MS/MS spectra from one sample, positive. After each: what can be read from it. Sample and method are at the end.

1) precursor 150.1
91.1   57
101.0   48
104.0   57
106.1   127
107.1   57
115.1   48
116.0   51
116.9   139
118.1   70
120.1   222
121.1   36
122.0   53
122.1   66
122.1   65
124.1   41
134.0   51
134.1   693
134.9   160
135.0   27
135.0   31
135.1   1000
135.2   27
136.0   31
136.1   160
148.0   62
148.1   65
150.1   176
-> Tentative composition C10H16N+. A better scan would help confirm this. Retention time: 257 s.

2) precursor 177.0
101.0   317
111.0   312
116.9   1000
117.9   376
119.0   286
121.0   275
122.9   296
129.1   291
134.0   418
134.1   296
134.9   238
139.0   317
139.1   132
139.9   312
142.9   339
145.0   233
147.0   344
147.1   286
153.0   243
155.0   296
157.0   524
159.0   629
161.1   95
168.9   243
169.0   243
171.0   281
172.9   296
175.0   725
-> Likely inorganic or metal-containing ion. Retention time: 266 s.

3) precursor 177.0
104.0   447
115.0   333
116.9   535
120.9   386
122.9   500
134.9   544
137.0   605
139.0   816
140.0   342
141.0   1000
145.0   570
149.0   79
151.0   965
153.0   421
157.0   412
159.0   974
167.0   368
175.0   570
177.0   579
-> Likely inorganic or metal-containing ion. Retention time: 289 s.

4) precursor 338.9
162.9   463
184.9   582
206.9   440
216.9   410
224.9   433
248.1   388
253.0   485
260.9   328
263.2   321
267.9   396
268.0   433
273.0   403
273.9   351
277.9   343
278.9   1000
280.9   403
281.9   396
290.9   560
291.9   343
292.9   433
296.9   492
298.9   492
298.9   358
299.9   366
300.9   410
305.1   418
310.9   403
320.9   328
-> Likely inorganic or metal-containing ion. Retention time: 320 s.

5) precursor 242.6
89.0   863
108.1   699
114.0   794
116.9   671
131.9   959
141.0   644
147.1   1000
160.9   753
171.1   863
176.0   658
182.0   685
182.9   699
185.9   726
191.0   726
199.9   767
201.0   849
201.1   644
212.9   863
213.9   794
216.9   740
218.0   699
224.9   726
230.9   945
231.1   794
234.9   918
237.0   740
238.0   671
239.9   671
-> Likely inorganic or metal-containing ion. Retention time: 332 s.

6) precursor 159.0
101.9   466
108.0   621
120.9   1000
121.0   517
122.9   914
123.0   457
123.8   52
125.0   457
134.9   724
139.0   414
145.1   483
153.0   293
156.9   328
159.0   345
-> Likely inorganic or metal-containing ion. Retention time: 370 s.

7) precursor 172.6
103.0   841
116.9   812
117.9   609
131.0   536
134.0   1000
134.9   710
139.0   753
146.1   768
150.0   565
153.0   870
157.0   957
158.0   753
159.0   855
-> Likely inorganic or metal-containing ion. Retention time: 449 s.

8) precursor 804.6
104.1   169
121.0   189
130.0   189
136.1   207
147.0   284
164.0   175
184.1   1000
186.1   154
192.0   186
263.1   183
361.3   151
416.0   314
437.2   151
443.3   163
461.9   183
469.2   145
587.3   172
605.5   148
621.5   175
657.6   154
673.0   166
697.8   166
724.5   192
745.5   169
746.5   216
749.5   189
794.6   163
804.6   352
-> Composition C44H80NNaO8P+; not identified further. This ion alone may not settle the call. Retention time: 511 s.

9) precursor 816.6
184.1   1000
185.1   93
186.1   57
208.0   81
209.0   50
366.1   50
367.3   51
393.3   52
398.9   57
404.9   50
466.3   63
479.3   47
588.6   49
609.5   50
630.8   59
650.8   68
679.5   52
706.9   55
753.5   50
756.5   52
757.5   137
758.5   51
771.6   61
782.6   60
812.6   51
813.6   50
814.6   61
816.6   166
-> Tentative composition C46H84NNaO7P+. This ion alone may not settle the call. Retention time: 536 s.

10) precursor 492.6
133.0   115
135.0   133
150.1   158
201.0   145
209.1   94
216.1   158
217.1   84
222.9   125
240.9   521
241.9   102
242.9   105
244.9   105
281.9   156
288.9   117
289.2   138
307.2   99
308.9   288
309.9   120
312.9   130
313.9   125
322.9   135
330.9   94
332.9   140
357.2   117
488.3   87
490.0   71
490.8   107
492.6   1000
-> Likely inorganic or metal-containing ion. Retention time: 609 s.

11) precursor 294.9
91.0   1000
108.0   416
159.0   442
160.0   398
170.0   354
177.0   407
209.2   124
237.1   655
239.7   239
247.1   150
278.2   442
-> Likely inorganic or metal-containing ion. Retention time: 646 s.

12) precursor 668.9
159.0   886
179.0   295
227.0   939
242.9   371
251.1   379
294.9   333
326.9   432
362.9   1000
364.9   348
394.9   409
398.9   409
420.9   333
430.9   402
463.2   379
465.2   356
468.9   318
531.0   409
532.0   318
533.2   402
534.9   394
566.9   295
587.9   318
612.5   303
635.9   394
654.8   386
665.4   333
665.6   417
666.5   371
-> Likely inorganic or metal-containing ion. Retention time: 701 s.

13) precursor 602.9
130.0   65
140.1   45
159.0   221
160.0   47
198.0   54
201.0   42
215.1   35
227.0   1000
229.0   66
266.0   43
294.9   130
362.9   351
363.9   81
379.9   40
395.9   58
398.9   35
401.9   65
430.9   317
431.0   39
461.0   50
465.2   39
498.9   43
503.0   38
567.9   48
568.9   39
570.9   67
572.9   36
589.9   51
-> Likely inorganic or metal-containing ion. Retention time: 787 s.

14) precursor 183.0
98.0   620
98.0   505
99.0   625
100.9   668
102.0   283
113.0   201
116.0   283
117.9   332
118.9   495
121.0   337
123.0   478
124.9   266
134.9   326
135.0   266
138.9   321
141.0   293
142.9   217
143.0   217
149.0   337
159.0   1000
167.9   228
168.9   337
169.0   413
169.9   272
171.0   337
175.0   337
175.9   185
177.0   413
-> Likely inorganic or metal-containing ion. Retention time: 809 s.

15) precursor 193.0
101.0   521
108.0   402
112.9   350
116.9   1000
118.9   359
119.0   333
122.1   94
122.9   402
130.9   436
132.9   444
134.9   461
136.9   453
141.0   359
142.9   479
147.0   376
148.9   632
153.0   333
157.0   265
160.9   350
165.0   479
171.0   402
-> Likely inorganic or metal-containing ion. Retention time: 840 s.

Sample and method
Sample origin: Homo sapiens
Acquired on: maXis
Extract: ethyl acetate then methanol
Method: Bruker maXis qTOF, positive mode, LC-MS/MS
Clinical group: cystic fibrosis
Material: sputum
Study: CF Sputum Samples Exacerbation Longitudinal
Accession: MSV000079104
